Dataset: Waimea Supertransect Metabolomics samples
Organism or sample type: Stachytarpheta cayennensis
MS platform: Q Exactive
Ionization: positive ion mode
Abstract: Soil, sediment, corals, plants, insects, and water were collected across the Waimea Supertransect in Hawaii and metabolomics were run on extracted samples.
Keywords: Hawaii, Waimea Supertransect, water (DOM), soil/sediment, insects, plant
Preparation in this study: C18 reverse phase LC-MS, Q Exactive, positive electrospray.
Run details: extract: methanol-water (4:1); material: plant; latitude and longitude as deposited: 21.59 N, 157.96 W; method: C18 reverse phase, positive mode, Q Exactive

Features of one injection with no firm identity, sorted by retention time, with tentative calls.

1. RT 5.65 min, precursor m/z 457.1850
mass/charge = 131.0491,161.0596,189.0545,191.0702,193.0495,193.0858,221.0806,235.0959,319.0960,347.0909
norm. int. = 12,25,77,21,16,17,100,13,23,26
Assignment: Main product ions: 221.0806 C12H13O4+, 191.0702 C11H11O3+, 189.0545 C11H9O3+, 161.0596 C10H9O2+. Best ion formula, uncertain: C25H29O8+. (p = 0.53)

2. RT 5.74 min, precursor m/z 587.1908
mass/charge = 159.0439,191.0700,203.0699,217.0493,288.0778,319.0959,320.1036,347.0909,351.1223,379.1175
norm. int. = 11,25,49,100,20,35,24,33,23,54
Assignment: Formula candidates: C33H31O10+ 0.90. If right, neutral C33H30O10, [M+H]+.

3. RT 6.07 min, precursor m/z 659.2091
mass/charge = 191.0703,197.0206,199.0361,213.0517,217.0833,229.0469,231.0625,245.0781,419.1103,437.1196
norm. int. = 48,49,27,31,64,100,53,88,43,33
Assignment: Formula candidates: C32H39N2O9S2+ 0.14.
